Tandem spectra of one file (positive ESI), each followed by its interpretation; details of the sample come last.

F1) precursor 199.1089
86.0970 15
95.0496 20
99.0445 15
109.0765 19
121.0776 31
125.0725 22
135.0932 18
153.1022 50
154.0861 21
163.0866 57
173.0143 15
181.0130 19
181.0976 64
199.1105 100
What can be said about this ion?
Precursor loses H2O to 181.0976, CH2O2 + H2O to 135.0932. Low-mass fragments fit 153.1022 C8H13N2O+, 109.0765 C6H9N2+, 99.0445 C5H7O2+, 95.0496 C6H7O+, 86.0970 C5H12N+. Often a marker: 86.0970 (leucine or isoleucine immonium); isomers are possible. Formula: undetermined. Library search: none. Eluted at 0.5 min.

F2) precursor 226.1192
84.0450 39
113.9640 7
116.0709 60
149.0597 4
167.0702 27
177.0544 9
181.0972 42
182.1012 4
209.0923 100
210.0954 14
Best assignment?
Precursor loses NH3 to 209.0923, CH3NO to 181.0972. Tentative formulas, best first: C10H16N3O3+ 0.86. If right, neutral C10H15N3O3, [M+H]+. If C10H16N3O3+: fragments: 209.0923 C10H13N2O3+, 181.0972 C9H13N2O2+, 167.0702 C9H11O3+, 149.0597 C9H9O2+, 116.0709 C5H10NO2+, 84.0450 C4H6NO+. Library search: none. Eluted at 0.5 min.

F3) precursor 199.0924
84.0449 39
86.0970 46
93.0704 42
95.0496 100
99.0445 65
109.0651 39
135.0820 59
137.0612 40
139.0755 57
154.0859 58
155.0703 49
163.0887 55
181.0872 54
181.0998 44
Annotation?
Low-mass fragments fit 95.0496 C6H7O+, 93.0704 C7H9+, 86.0970 C5H12N+, 84.0449 C4H6NO+. Often a marker: 86.0970 (leucine or isoleucine immonium), 84.0449 (glutamate or glutamine fragment); isomers are possible. Formula: undetermined. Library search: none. Eluted at 0.6 min.

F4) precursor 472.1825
84.0813 25 C5H10N+
85.0289 29 C4H5O2+
101.0714 22
116.0709 24 C5H10NO2+
120.0810 90 C8H10N+
127.0406 21
129.1024 53
166.0863 92 C9H12NO2+
227.1033 28
244.0970 27 C14H14NO3+
264.1231 34 C14H18NO4+
292.1176 57 C15H18NO5+ (C6H12O6 lost)
310.1283 100 C15H20NO6+ (C6H10O5 lost)
311.1318 21
Best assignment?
Tentative composition C21H30NO11+. This ion alone may not settle the call. Eluted at 0.6 min.

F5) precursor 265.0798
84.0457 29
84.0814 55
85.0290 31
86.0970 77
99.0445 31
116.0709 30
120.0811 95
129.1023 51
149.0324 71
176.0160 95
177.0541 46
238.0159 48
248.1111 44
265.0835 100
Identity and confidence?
Low-mass fragments fit 129.1023 C6H13N2O+, 116.0709 C5H10NO2+, 99.0445 C5H7O2+, 86.0970 C5H12N+, 85.0290 C4H5O2+, 84.0814 C5H10N+. Often a marker: 86.0970 (leucine or isoleucine immonium), 84.0814 (lysine or pipecolate immonium); isomers are possible. Formula: undetermined. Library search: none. Eluted at 0.6 min.

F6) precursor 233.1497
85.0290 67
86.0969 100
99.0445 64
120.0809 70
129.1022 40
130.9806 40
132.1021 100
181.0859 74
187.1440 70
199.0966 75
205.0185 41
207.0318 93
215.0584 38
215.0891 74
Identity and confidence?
Precursor loses CH2O2 to 187.1440. Low-mass fragments fit 132.1021 C6H14NO2+, 129.1022 C6H13N2O+, 99.0445 C5H7O2+, 86.0969 C5H12N+, 85.0290 C4H5O2+. Often a marker: 86.0969 (leucine or isoleucine immonium); isomers are possible. Formula: undetermined. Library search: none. Eluted at 0.7 min.

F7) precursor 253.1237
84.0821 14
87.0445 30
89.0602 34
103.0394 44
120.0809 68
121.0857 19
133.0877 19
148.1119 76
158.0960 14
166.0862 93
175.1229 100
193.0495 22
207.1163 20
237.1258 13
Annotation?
Low-mass fragments fit 103.0394 C4H7O3+, 89.0602 C4H9O2+, 87.0445 C4H7O2+. Often a marker: 89.0602 (polyethylene glycol unit); isomers are possible. Formula: undetermined. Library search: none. Eluted at 0.9 min.

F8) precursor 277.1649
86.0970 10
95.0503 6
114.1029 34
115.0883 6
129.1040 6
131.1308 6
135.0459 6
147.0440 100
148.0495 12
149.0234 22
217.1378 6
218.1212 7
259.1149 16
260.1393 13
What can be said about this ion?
Precursor loses NH3 to 260.1393. Tentative formulas, best first: C14H21N4O2+ 0.65. If right, neutral C14H20N4O2, [M+H]+. If C14H21N4O2+: fragments: 260.1393 C14H18N3O2+, 147.0440 C9H7O2+, 114.1029 C5H12N3+, 86.0970 C5H12N+. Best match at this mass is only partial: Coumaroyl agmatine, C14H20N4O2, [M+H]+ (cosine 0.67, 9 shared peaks). Eluted at 1.4 min.

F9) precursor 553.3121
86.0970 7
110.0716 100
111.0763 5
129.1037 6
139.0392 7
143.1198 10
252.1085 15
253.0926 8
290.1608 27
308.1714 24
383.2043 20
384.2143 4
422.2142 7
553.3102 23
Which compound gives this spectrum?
Low-mass fragments fit 139.0392 C7H7O3+, 110.0716 C5H8N3+, 86.0970 C5H12N+. Often a marker: 110.0716 (histidine immonium); isomers are possible. Formula: undetermined. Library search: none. Eluted at 1.7 min.

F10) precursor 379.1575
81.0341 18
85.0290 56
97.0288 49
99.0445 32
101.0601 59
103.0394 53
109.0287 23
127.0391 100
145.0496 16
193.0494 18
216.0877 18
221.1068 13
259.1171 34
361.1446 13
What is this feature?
Low-mass fragments fit 127.0391 C6H7O3+, 109.0287 C6H5O2+, 103.0394 C4H7O3+, 101.0601 C5H9O2+, 99.0445 C5H7O2+, 97.0288 C5H5O2+, 85.0290 C4H5O2+, 81.0341 C5H5O+. Formula: undetermined. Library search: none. Eluted at 1.7 min.

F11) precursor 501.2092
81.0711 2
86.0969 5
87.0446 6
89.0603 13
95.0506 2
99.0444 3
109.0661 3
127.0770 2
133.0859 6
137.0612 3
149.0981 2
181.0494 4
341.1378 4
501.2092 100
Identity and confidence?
Low-mass fragments fit 133.0859 C6H13O3+, 99.0444 C5H7O2+, 89.0603 C4H9O2+, 87.0446 C4H7O2+, 86.0969 C5H12N+. Often a marker: 133.0859 (polyethylene glycol unit), 89.0603 (polyethylene glycol unit), 86.0969 (leucine or isoleucine immonium); isomers are possible. Formula: undetermined. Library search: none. Eluted at 2.8 min.

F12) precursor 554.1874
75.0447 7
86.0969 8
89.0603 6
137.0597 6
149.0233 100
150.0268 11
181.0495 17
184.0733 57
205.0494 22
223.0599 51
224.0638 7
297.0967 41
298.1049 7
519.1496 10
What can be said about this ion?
Precursor loses H2O + NH3 to 519.1496. Tentative formulas, best first: C25H32NO13+ 0.82. If C25H32NO13+: main product ions: 519.1496 C25H27O12+, 297.0967 C14H17O7+, 223.0599 C11H11O5+, 205.0494 C11H9O4+, 181.0495 C9H9O4+, 149.0233 C8H5O3+, 137.0597 C8H9O2+, 89.0603 C4H9O2+, 75.0447 C3H7O2+. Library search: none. Eluted at 3.0 min.

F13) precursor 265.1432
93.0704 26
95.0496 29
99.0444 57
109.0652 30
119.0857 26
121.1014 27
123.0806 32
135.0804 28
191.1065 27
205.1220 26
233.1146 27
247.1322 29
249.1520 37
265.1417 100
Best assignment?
Precursor loses H2O to 247.1322, C2H4O2 to 205.1220, C6H10O4 to 119.0857. Low-mass fragments fit 135.0804 C9H11O+, 121.1014 C9H13+, 119.0857 C9H11+, 109.0652 C7H9O+, 99.0444 C5H7O2+, 95.0496 C6H7O+, 93.0704 C7H9+. Formula: undetermined. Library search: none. Eluted at 3.1 min.

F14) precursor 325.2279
84.0813 14 C5H10N+
86.0970 100 C5H12N+
87.1002 6
91.0547 66 C7H7+ benzyl/tropylium
92.0580 6
95.0860 6 C7H11+
99.0445 6
107.0859 5 C8H11+ (piece *c1c(C)cccc1C)
109.0650 5 C7H9O+
123.0806 6
183.1015 6
233.1647 44 C14H21N2O+ (C7H8 lost)
234.1680 8
325.2280 41 precursor
Annotation?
[M]+ of C21H29N2O, probably Denatonium, CC[N+](CC)(CC(=O)Nc1c(C)cccc1C)Cc1ccccc1. Eluted at 3.5 min.
Structure candidates for C21H29N2O [M]+, most likely first: Denatonium, CC[N+](CC)(CC(=O)Nc1c(C)cccc1C)Cc1ccccc1 (0.82); other (0.18)

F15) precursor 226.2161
93.0703 6 C7H9+ (C7H19NO lost)
95.0860 6 C7H11+ (C7H17NO lost)
99.0445 7
107.0858 7 C8H11+ (C6H17NO lost)
109.1015 15 C8H13+ (C6H15NO lost)
121.1013 6 C9H13+ (C5H15NO lost)
123.0806 11
125.0962 7
127.1118 5 C8H15O+ (C6H13N lost)
151.1116 11
167.0702 13
198.2215 9 C13H28N+ (CO lost)
209.1536 10
226.2163 100 precursor
What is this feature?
Tentative composition C14H28NO+. Eluted at 3.6 min.

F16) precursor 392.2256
89.0602 12 C4H9O2+
93.0704 12 C7H9+
95.0860 14 C7H11+
99.0445 12 C5H7O2+
107.0859 12 C8H11+
123.0807 14
125.0962 15
139.0754 37 C8H11O2+
149.0234 100 C8H5O3+
150.0267 18
155.0702 25 C8H11O3+
273.1328 17 C13H21O6+ (C5H13NO2 lost)
319.1388 15 C14H23O8+ (C4H11N lost)
375.2101 16
Which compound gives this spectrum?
Tentative composition C18H34NO8+. A better scan would help confirm this. Eluted at 3.9 min.
Structure candidates for C18H30O8 [M+NH4]+, most likely first: 6-[6-(5-carboxypentanoyloxy)hexoxy]-6-oxohexanoic acid, O=C(O)CCCCC(=O)OCCCCCCOC(=O)CCCCC(=O)O (0.10); 6-[4-(5-carboxypentanoyloxy)hexoxy]-6-oxohexanoic acid, CCC(CCCOC(=O)CCCCC(=O)O)OC(=O)CCCCC(=O)O (0.03); other (0.87)

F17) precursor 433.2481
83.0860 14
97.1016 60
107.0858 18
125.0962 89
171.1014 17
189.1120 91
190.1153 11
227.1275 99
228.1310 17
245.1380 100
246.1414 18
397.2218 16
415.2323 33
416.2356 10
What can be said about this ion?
Likely magnesium adduct ion: MgC18H39N3O5S+. Eluted at 4.0 min.

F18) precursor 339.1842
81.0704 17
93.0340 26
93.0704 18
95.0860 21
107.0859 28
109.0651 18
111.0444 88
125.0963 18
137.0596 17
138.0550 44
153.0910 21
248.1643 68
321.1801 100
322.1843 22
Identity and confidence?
Low-mass fragments fit 138.0550 C7H8NO2+, 111.0444 C6H7O2+, 109.0651 C7H9O+, 107.0859 C8H11+, 95.0860 C7H11+, 93.0704 C7H9+, 93.0340 C6H5O+, 81.0704 C6H9+. Formula: undetermined. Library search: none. Eluted at 4.1 min.

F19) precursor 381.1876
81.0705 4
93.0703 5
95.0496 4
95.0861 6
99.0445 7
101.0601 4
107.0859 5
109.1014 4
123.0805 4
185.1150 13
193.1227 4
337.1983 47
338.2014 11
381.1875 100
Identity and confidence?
Precursor loses CO2 to 337.1983. Low-mass fragments fit 109.1014 C8H13+, 107.0859 C8H11+, 101.0601 C5H9O2+, 99.0445 C5H7O2+, 95.0861 C7H11+, 95.0496 C6H7O+, 93.0703 C7H9+, 81.0705 C6H9+. Formula: undetermined. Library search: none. Eluted at 4.3 min.

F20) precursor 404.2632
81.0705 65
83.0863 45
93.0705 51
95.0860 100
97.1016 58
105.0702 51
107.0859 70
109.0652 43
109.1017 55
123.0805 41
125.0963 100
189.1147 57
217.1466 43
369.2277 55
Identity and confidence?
Precursor loses H2O + NH3 to 369.2277. Tentative formulas, best first: C20H38NO7+ 0.50. If C20H38NO7+: assigned ions: 369.2277 C20H33O6+, 109.1017 C8H13+, 109.0652 C7H9O+, 107.0859 C8H11+, 105.0702 C8H9+, 97.1016 C7H13+, 95.0860 C7H11+, 93.0705 C7H9+, 83.0863 C6H11+, 81.0705 C6H9+. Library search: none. Eluted at 4.3 min.

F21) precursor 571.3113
81.0705 24 C6H9+
83.0862 26 C6H11+
95.0860 27 C7H11+
97.0653 79 C6H9O+
97.1017 56 C7H13+
101.0601 24 C5H9O2+
107.0859 37 C8H11+
111.0808 31 C7H11O+
123.0820 25
125.0963 100
139.0754 55 C8H11O2+
189.1122 56 C9H17O4+
227.1277 63 C12H19O4+
415.2326 69 C21H35O8+ (C8H12O3 lost)
Identity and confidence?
Likely formula C29H46O11 ([M+H]+, ion C29H47O11+). Eluted at 4.4 min.

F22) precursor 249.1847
81.0704 9 C6H9+ (C10H16O2 lost)
95.0860 15 C7H11+ (C9H14O2 lost)
107.0859 16 C8H11+ (C8H14O2 lost)
121.1013 11 C9H13+ (C7H12O2 lost)
133.1012 18 C10H13+ (C6H12O2 lost)
147.1167 22 C11H15+ (C5H10O2 lost)
161.1325 12 C12H17+ (C4H8O2 lost)
163.1480 23 C12H19+ (C4H6O2 lost)
177.1637 11 C13H21+ (C3H4O2 lost)
189.1636 26 C14H21+ (C2H4O2 lost)
203.1793 21 C15H23+ (CH2O2 lost)
209.0961 29
221.1899 16 C15H25O+ (CO lost)
249.1847 100 precursor
Best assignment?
Composition C16H25O2+; not identified further. Eluted at 4.4 min.

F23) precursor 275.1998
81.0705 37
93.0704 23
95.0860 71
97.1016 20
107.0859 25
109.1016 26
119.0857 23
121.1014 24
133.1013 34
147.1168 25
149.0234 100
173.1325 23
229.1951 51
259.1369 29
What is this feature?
Precursor loses CH2O2 to 229.1951. Low-mass fragments fit 173.1325 C13H17+, 147.1168 C11H15+, 133.1013 C10H13+, 121.1014 C9H13+, 119.0857 C9H11+, 109.1016 C8H13+, 107.0859 C8H11+, 97.1016 C7H13+, 95.0860 C7H11+, 93.0704 C7H9+, 81.0705 C6H9+. Formula: undetermined. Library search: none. Eluted at 4.6 min.

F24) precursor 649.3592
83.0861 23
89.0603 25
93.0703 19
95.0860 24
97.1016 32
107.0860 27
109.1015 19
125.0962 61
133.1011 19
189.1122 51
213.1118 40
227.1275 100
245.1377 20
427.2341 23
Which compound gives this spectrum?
Tentative formulas, best first: C35H53O11+ 0.56. If right, neutral C35H52O11, [M+H]+. If C35H53O11+: fragments: 427.2341 C22H35O8+, 245.1377 C12H21O5+, 227.1275 C12H19O4+, 213.1118 C11H17O4+, 189.1122 C9H17O4+, 133.1011 C10H13+, 109.1015 C8H13+, 107.0860 C8H11+, 97.1016 C7H13+, 95.0860 C7H11+, 93.0703 C7H9+, 89.0603 C4H9O2+, 83.0861 C6H11+. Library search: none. Eluted at 4.6 min.

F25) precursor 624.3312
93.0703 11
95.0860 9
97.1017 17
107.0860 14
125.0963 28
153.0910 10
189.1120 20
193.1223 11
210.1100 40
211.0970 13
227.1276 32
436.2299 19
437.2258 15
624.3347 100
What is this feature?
Low-mass fragments fit 107.0860 C8H11+, 97.1017 C7H13+, 95.0860 C7H11+, 93.0703 C7H9+. Formula: undetermined. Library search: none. Eluted at 4.6 min.

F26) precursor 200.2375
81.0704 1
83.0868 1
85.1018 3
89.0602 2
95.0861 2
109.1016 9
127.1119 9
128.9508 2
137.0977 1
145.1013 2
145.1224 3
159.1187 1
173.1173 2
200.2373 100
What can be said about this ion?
Tentative composition C13H30N+. Eluted at 4.6 min.

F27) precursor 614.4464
81.0705 28 C6H9+
95.0860 26 C7H11+
97.0653 26 C6H9O+
97.1016 36 C7H13+
99.0445 24 C5H7O2+
107.0859 36 C8H11+
109.1015 25 C8H13+
115.0757 100 C6H11O2+
117.0912 97 C6H13O2+
123.0806 33
125.0962 64
175.1331 32 C9H19O3+
189.1121 36 C9H17O4+
227.1275 61 C12H19O4+
Annotation?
Tentative composition C30H64NO11+. This ion alone may not settle the call. Eluted at 4.7 min.

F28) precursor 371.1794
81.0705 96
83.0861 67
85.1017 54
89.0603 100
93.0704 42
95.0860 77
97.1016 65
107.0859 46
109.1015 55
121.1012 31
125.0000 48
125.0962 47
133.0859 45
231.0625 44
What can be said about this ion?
Low-mass fragments fit 133.0859 C6H13O3+, 121.1012 C9H13+, 109.1015 C8H13+, 107.0859 C8H11+, 97.1016 C7H13+, 95.0860 C7H11+, 93.0704 C7H9+, 89.0603 C4H9O2+, 85.1017 C6H13+, 83.0861 C6H11+, 81.0705 C6H9+. Often a marker: 133.0859 (polyethylene glycol unit), 89.0603 (polyethylene glycol unit); isomers are possible. Formula: undetermined. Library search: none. Eluted at 4.7 min.

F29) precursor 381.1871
81.0704 3 C6H9+
83.0861 3 C6H11+
93.0704 2 C7H9+
95.0861 3 C7H11+
97.1017 2 C7H13+
107.0858 3 C8H11+
109.1015 10 C8H13+
111.0807 2 C7H11O+
119.0856 2 C9H11+
125.0962 4
173.1194 2
189.1143 2
308.2043 4
381.1879 100 precursor
What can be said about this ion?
Likely formula C18H30O7 ([M+Na]+, ion C18H30NaO7+). This ion alone may not settle the call. Eluted at 4.8 min.

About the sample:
Source given for the study: environmental samples
Mass spectrometer: Q-Exactive
Preparation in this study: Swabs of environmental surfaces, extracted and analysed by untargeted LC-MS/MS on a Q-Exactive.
Setting: human habitat
Material: environmental swab
Study: MS Human Habitat Group 2
